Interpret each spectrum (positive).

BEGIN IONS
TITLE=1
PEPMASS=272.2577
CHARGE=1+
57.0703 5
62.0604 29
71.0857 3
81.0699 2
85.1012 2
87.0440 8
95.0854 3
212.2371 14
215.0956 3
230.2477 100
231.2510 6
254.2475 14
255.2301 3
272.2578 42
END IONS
Likely Myristoyl Ethanolamide, CCCCCCCCCCCCCC(=O)NCCO or a close isomer (C16H33NO2, [M+H]+). Class: Organonitrogen compounds. Estimated probability 0.71. Observed at 6.4 min.
Possible structures for C16H33NO2 [M+H]+ (probability): Myristoyl Ethanolamide, CCCCCCCCCCCCCC(=O)NCCO (48%); something else (52%)
Peaks: m/z 272.2578 precursor; m/z 254.2475 C16H32NO+ (loss of H2O); m/z 230.2477 C14H32NO+ (loss of C2H2O); m/z 212.2371 C14H30N+ (loss of C2H4O2); m/z 87.0440 C4H7O2+ (loss of C12H27N); m/z 62.0604 C2H8NO+; m/z 57.0703 C4H9+

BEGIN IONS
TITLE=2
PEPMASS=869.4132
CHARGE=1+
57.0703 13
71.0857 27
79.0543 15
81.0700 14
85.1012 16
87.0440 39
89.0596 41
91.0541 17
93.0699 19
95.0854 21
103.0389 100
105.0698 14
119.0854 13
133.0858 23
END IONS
Small ions: 119.0854 C9H11+, 105.0698 C8H9+, 103.0389 C4H7O3+, 95.0854 C7H11+, 93.0699 C7H9+, 91.0541 C7H7+, 89.0596 C4H9O2+, 87.0440 C4H7O2+, 85.1012 C6H13+, 81.0700 C6H9+, 79.0543 C6H7+, 71.0857 C5H11+, 57.0703 C4H9+. Commonly read as 91.0541 (benzyl or tropylium), 89.0596 (polyethylene glycol unit), though other structures fit. No formula scored well. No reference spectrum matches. Observed at 6.7 min.

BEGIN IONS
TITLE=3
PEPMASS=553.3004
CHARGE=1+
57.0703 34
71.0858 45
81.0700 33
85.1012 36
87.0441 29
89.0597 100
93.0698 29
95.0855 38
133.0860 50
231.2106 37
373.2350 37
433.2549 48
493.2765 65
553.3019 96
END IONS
Small ions: 95.0855 C7H11+, 93.0698 C7H9+, 89.0597 C4H9O2+, 87.0441 C4H7O2+, 85.1012 C6H13+, 81.0700 C6H9+, 71.0858 C5H11+, 57.0703 C4H9+. Commonly read as 89.0597 (polyethylene glycol unit), though other structures fit. No formula scored well. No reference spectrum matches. Observed at 6.7 min.

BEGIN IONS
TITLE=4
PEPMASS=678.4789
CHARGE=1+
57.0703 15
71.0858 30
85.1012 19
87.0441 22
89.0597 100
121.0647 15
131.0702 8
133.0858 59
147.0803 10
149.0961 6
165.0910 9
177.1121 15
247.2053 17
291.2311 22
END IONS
Tentatively CCCCCCCCCc1ccc(OCCOCCOCCOCCOCCOCCOCCOCCOCCOCCO)cc1 or a related isomer (C35H64O11, [M+NH4]+). Estimated probability 0.52. Observed at 6.8 min.
Possible structures for C35H64O11 [M+NH4]+ (probability): CCCCCCCCCc1ccc(OCCOCCOCCOCCOCCOCCOCCOCCOCCOCCO)cc1 (18%); CCCCCCC(C)(C)c1ccc(OCCOCCOCCOCCOCCOCCOCCOCCOCCOCCO)cc1 (14%); CC(C)CC(C)CC(C)c1ccc(OCCOCCOCCOCCOCCOCCOCCOCCOCCOCCO)cc1 (6%); something else (62%)
Peaks: m/z 291.2311 C19H31O2+; m/z 247.2053 C17H27O+; m/z 177.1121 C8H17O4+; m/z 165.0910 C10H13O2+; m/z 149.0961 C10H13O+; m/z 147.0803 C10H11O+; m/z 131.0702 C6H11O3+; m/z 121.0647 C8H9O+; m/z 89.0597 C4H9O2+; m/z 87.0441 C4H7O2+; m/z 85.1012 C6H13+; m/z 71.0858 C5H11+; m/z 57.0703 C4H9+

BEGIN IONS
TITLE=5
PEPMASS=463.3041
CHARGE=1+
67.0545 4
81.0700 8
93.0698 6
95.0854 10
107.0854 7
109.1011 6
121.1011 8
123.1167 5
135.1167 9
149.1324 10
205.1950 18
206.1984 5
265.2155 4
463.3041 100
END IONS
Formula candidates: C27H43O6+ (88% of fragment height). Under C27H43O6+: fragments: 265.2155 C17H29O2+, 205.1950 C15H25+, 149.1324 C11H17+, 135.1167 C10H15+, 123.1167 C9H15+, 109.1011 C8H13+, 107.0854 C8H11+, 95.0854 C7H11+, 93.0698 C7H9+, 81.0700 C6H9+, 67.0545 C5H7+. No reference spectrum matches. Observed at 6.8 min.

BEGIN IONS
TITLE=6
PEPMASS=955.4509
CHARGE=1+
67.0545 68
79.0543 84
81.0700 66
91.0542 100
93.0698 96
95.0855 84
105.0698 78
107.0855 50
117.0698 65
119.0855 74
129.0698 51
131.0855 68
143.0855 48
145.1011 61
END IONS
Small ions: 145.1011 C11H13+, 143.0855 C11H11+, 131.0855 C10H11+, 129.0698 C10H9+, 119.0855 C9H11+, 117.0698 C9H9+, 107.0855 C8H11+, 105.0698 C8H9+, 95.0855 C7H11+, 93.0698 C7H9+, 91.0542 C7H7+, 81.0700 C6H9+, 79.0543 C6H7+, 67.0545 C5H7+. Commonly read as 91.0542 (benzyl or tropylium), though other structures fit. No formula scored well. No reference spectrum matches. Observed at 6.8 min.

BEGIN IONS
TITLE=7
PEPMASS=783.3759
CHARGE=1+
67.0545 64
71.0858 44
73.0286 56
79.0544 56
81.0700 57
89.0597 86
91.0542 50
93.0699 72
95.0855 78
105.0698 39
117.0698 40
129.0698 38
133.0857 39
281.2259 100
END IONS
Small ions: 129.0698 C10H9+, 117.0698 C9H9+, 105.0698 C8H9+, 95.0855 C7H11+, 93.0699 C7H9+, 91.0542 C7H7+, 89.0597 C4H9O2+, 81.0700 C6H9+, 79.0544 C6H7+, 73.0286 C3H5O2+, 71.0858 C5H11+, 67.0545 C5H7+. Commonly read as 91.0542 (benzyl or tropylium), 89.0597 (polyethylene glycol unit), though other structures fit. No formula scored well. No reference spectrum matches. Observed at 6.8 min.

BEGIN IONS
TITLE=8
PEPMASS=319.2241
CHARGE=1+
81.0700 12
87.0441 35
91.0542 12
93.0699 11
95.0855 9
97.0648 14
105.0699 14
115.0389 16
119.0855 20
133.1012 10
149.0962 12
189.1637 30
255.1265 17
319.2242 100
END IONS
Small ions: 119.0855 C9H11+, 115.0389 C5H7O3+, 105.0699 C8H9+, 97.0648 C6H9O+, 95.0855 C7H11+, 93.0699 C7H9+, 91.0542 C7H7+, 87.0441 C4H7O2+, 81.0700 C6H9+. Commonly read as 91.0542 (benzyl or tropylium), though other structures fit. Formula candidates: C18H32NaO3+ (82% of fragment height). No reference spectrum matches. Observed at 6.8 min.

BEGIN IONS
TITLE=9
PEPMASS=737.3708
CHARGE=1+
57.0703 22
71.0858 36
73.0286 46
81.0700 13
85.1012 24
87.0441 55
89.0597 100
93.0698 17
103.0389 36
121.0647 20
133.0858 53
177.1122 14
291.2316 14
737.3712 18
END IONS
Small ions: 121.0647 C8H9O+, 103.0389 C4H7O3+, 93.0698 C7H9+, 89.0597 C4H9O2+, 87.0441 C4H7O2+, 85.1012 C6H13+, 81.0700 C6H9+, 73.0286 C3H5O2+, 71.0858 C5H11+, 57.0703 C4H9+. Commonly read as 89.0597 (polyethylene glycol unit), though other structures fit. Formula candidates: C38H57O14+ (100% of fragment height); C33H57N2O16+ (100% of fragment height). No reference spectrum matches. Observed at 6.8 min.

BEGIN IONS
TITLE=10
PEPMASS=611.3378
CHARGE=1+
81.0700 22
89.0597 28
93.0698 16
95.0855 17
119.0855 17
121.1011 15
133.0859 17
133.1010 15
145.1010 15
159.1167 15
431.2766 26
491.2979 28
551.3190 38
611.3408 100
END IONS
Precursor loses C2H4O2 to 551.3190, C6H12O6 to 431.2766. Small ions: 159.1167 C12H15+, 145.1010 C11H13+, 119.0855 C9H11+, 95.0855 C7H11+, 93.0698 C7H9+, 89.0597 C4H9O2+, 81.0700 C6H9+. Commonly read as 89.0597 (polyethylene glycol unit), though other structures fit. Formula candidates: C27H51N2O13+ (100% of fragment height). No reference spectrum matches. Observed at 6.9 min.

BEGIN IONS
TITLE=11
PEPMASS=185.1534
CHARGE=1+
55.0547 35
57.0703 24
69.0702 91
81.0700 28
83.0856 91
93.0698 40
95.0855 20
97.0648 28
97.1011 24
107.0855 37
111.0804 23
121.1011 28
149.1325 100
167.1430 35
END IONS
Likely delta-Undecalactone, CCCCCCC1CCCC(=O)O1 or a close isomer (C11H20O2, [M+H]+). Estimated probability 0.80. Observed at 6.9 min.
Possible structures (probability): delta-Undecalactone, CCCCCCC1CCCC(=O)O1 as [M+H]+ (31%); 11-hydroxyundecanoic acid, O=C(O)CCCCCCCCCCO as [M+H-H2O]+ (6%); CCCCCCC1(C)CCC(=O)O1 as [M+H]+ (4%); something else (59%)
Peaks: m/z 167.1430 C11H19O+ (loss of H2O); m/z 149.1325 C11H17+ (loss of 2 H2O); m/z 111.0804 C7H11O+ (loss of C4H10O); m/z 107.0855 C8H11+ (loss of C3H10O2); m/z 97.1011 C7H13+ (loss of C4H8O2); m/z 97.0648 C6H9O+ (loss of C5H12O); m/z 95.0855 C7H11+ (loss of C4H10O2); m/z 93.0698 C7H9+ (loss of C4H12O2); m/z 83.0856 C6H11+ (loss of C5H10O2); m/z 81.0700 C6H9+ (loss of C5H12O2); m/z 69.0702 C5H9+ (loss of C6H12O2); m/z 57.0703 C4H9+ (loss of C7H12O2); m/z 55.0547 C4H7+ (loss of C7H14O2)

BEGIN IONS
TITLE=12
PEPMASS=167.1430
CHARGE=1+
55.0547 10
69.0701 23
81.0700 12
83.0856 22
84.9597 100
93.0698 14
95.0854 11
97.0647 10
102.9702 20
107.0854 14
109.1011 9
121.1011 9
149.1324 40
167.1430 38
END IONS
Composition C11H19O+; not identified further. Estimated probability 1.00. Observed at 6.9 min.
Peaks: m/z 167.1430 precursor; m/z 149.1324 C11H17+ (loss of H2O); m/z 109.1011 C8H13+ (loss of C3H6O); m/z 107.0854 C8H11+ (loss of C3H8O); m/z 97.0647 C6H9O+ (loss of C5H10); m/z 95.0854 C7H11+ (loss of C4H8O); m/z 93.0698 C7H9+ (loss of C4H10O); m/z 83.0856 C6H11+ (loss of C5H8O); m/z 81.0700 C6H9+ (loss of C5H10O); m/z 69.0701 C5H9+ (loss of C6H10O); m/z 55.0547 C4H7+ (loss of C7H12O)

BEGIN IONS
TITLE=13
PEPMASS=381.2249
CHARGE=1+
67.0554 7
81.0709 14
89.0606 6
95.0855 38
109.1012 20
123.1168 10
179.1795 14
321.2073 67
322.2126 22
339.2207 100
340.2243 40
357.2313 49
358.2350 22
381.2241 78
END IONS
Ion C19H34NaO6+, likely [M+Na]+ of C19H34O6; structure open. A better scan would help confirm this. Estimated probability 0.91. Observed at 7.0 min.
Possible structures for C19H34O6 [M+Na]+ (probability): CCCCCCCCCCC(OC(C)=O)C(COC(C)=O)OC(C)=O (in silico) (9%); (8,10-diacetyloxy-5,7,9-trimethyldecyl) acetate, CC(=O)OCCCCC(C)CC(C)C(OC(C)=O)C(C)COC(C)=O (6%); 2,2-bis(acetyloxymethyl)undecyl acetate, CCCCCCCCCC(COC(C)=O)(COC(C)=O)COC(C)=O (3%); something else (82%)
Peaks: m/z 381.2241 precursor; m/z 321.2073 C19H29O4+ (loss of H5NaO2); m/z 179.1795 C13H23+; m/z 123.1168 C9H15+; m/z 109.1012 C8H13+; m/z 95.0855 C7H11+; m/z 89.0606 C4H9O2+

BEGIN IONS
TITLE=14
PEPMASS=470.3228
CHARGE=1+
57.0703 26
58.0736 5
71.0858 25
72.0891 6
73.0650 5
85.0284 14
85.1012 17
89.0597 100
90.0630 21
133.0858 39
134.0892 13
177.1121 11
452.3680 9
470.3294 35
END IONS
Best ion formula, uncertain: C29H44NO4+. A better scan would help confirm this. Estimated probability 0.86. Observed at 7.0 min.
Peaks: m/z 470.3294 precursor; m/z 85.1012 C6H13+; m/z 85.0284 C4H5O2+; m/z 73.0650 C4H9O+; m/z 71.0858 C5H11+; m/z 57.0703 C4H9+

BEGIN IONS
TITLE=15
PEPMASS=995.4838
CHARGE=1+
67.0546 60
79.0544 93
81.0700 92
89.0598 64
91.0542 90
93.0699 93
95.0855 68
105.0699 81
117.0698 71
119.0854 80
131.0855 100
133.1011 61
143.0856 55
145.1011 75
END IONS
Small ions: 145.1011 C11H13+, 143.0856 C11H11+, 131.0855 C10H11+, 119.0854 C9H11+, 117.0698 C9H9+, 105.0699 C8H9+, 95.0855 C7H11+, 93.0699 C7H9+, 91.0542 C7H7+, 89.0598 C4H9O2+, 81.0700 C6H9+, 79.0544 C6H7+, 67.0546 C5H7+. Commonly read as 91.0542 (benzyl or tropylium), 89.0598 (polyethylene glycol unit), though other structures fit. No formula scored well. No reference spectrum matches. Observed at 7.0 min.

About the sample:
Species: Homo sapiens
Acquired on: Q Exactive
Study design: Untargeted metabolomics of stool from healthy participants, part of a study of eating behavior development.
Method: C18 RP-UHPLC, Q Exactive, positive mode
Material: stool
Clinical group: healthy
Extract: ethanol-water (9:1)
Study: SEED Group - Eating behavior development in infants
